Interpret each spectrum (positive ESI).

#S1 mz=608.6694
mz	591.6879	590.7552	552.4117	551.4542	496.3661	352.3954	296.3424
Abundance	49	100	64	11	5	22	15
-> Reads as inorganic or metal-containing ion. (p = 0.80). It comes off at 1996 s.

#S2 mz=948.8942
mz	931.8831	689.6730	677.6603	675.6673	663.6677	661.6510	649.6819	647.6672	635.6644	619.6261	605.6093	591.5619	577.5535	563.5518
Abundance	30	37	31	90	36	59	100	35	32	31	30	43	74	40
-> Ion formula C60H118NO6+; adduct and structure open. It comes off at 1852 s.

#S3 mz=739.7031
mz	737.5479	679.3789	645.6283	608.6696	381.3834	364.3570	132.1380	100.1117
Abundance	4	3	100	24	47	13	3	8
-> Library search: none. Formula candidates: C49H91N2O2+ (score 0.57, explains 87%). Assuming C49H91N2O2+: assigned ions: 645.6283 C42H81N2O2+, 608.6696 C41H86NO+, 381.3834 C24H49N2O+, 364.3570 C24H46NO+, 100.1117 C6H14N+. It comes off at 2041 s.

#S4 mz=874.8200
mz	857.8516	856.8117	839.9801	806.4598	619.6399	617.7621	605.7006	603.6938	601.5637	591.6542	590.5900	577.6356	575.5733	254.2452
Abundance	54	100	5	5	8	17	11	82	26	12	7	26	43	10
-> Ion C56H108NO5+, likely [M+H]+ of C56H107NO5; structure open. It comes off at 1762 s.

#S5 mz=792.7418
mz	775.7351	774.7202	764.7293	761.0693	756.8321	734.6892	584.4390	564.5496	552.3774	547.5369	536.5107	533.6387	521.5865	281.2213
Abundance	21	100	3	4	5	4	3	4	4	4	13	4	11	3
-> Ion C50H98NO5+, likely [M+H]+ of C50H97NO5; structure open. It comes off at 1668 s.

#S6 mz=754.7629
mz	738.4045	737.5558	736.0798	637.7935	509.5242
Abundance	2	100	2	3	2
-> Best ion formula, uncertain: C48H100NO4+. A better scan would help confirm this. It comes off at 1750 s.

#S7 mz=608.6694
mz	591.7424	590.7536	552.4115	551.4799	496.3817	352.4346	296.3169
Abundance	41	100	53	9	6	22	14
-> Reads as inorganic or metal-containing ion. A better scan would help confirm this. (p = 0.78). It comes off at 1927 s.

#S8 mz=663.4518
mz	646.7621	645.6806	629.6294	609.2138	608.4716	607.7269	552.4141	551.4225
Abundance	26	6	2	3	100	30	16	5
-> Ion formula C42H64O4P+; adduct and structure open. A better scan would help confirm this. Much of the strong signal is not assigned to this ion. It comes off at 1839 s.

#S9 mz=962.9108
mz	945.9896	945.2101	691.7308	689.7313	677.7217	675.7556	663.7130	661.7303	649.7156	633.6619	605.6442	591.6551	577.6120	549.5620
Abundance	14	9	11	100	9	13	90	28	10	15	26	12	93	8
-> Best ion formula, uncertain: C61H120NO6+. A better scan would help confirm this. It comes off at 1884 s.

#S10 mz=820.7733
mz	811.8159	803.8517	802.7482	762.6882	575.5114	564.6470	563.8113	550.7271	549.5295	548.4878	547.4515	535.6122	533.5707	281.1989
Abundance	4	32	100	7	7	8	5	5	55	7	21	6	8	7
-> Best ion formula, uncertain: C52H102NO5+. A better scan would help confirm this. It comes off at 1699 s.

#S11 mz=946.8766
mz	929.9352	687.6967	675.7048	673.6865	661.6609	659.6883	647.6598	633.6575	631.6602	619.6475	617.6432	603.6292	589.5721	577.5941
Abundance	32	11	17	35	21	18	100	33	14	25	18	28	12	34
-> Best ion formula, uncertain: C60H116NO6+. It comes off at 1798 s.

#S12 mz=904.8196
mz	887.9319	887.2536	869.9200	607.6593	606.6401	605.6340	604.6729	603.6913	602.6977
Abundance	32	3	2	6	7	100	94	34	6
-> Best ion formula, uncertain: C57H108NO6+. What was isolated is the M+2 isotope of that ion. It comes off at 1710 s.

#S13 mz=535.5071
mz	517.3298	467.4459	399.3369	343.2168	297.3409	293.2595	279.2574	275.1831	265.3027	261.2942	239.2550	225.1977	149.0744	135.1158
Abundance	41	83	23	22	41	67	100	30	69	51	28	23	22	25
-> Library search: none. Formula: undetermined. Mass differences fit C5H8 to 467.4459. Fragments with one fitting formula: 135.1158 C10H15+. It comes off at 1752 s.

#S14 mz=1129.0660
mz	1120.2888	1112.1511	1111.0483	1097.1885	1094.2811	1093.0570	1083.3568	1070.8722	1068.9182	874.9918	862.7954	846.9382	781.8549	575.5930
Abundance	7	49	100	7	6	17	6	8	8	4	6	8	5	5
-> Best ion formula, uncertain: C73H140NO6+. It comes off at 1842 s.

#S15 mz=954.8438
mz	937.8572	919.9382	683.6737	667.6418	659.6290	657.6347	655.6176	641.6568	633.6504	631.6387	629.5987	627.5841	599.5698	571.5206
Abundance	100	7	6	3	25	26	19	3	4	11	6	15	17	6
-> Best ion formula, uncertain: C61H112NO6+. Much of the strong signal is not assigned to this ion. It comes off at 1715 s.

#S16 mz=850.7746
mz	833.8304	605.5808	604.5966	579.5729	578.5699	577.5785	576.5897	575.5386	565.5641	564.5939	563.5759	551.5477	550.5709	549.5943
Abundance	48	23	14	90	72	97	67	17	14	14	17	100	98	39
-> Ion formula C53H102NO6+; adduct and structure open. What was isolated is the M+2 isotope of that ion. It comes off at 1674 s.

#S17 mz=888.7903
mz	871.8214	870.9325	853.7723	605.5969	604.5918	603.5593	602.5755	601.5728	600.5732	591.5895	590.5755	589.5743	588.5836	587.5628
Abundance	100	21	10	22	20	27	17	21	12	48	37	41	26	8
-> Best ion formula, uncertain: C56H104NO6+. What was isolated is the M+2 isotope of that ion. It comes off at 1668 s.

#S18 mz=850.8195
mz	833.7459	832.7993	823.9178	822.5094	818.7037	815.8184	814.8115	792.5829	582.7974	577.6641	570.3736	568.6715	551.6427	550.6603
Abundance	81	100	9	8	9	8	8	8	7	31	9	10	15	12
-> Best ion formula, uncertain: C54H108NO5+. It comes off at 1778 s.

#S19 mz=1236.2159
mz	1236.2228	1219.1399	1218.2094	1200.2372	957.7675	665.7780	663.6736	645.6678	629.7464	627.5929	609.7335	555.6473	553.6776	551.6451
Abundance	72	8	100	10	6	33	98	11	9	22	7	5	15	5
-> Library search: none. Formula: undetermined. Mass differences fit H2O to 1218.2094, HCl to 1200.2372. It comes off at 1828 s.

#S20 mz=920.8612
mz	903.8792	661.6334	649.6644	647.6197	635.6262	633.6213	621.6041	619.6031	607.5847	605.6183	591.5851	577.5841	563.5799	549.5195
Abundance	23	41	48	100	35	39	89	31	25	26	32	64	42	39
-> Best ion formula, uncertain: C58H114NO6+. It comes off at 1808 s.

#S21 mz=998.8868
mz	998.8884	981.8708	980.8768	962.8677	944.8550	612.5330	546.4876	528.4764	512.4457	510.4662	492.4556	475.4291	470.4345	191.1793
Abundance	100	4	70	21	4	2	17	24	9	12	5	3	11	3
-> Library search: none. Formula: undetermined. Mass differences fit H2O to 980.8768, 2 H2O to 962.8677. It comes off at 1887 s.

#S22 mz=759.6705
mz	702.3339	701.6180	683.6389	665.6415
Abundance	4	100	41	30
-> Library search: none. Formula candidates: C46H87N4O4+ (score 0.10, explains 83%). It comes off at 1918 s.

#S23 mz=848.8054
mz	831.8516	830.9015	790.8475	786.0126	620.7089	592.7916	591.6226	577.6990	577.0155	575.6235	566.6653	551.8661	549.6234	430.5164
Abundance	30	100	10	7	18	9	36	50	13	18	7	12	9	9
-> Best ion formula, uncertain: C54H106NO5+. A better scan would help confirm this. It comes off at 1764 s.

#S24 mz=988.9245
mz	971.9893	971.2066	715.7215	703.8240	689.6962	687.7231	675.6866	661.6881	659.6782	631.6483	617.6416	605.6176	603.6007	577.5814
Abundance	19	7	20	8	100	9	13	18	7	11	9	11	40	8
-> Best ion formula, uncertain: C63H122NO6+. It comes off at 1876 s.

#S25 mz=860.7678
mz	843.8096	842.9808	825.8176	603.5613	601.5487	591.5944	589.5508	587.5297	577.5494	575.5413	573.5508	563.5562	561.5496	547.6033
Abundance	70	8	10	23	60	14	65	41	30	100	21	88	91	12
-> Best ion formula, uncertain: C54H102NO6+. A better scan would help confirm this. It comes off at 1666 s.

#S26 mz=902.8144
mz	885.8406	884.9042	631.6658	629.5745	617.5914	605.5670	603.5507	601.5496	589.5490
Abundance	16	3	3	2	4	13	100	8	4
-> Best ion formula, uncertain: C57H108NO6+. It comes off at 1726 s.

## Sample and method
Source given for the study: soil microbial community
MS platform: LTQ Orbitrap Velos Pro
Study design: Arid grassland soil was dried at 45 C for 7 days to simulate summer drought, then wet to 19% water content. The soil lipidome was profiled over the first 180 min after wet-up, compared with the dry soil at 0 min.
Preparation in this study: Soil extracted with MPLEx (chloroform/methanol/water); lipid layer analysed by reversed-phase LC-MS/MS (CSH C18, 34 min gradient) on an LTQ Orbitrap Velos Pro, positive mode, HCD and CID.
Material: arid grassland soil
Treatment: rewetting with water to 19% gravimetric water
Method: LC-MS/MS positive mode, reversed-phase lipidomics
Time: 90 min after wet-up
Data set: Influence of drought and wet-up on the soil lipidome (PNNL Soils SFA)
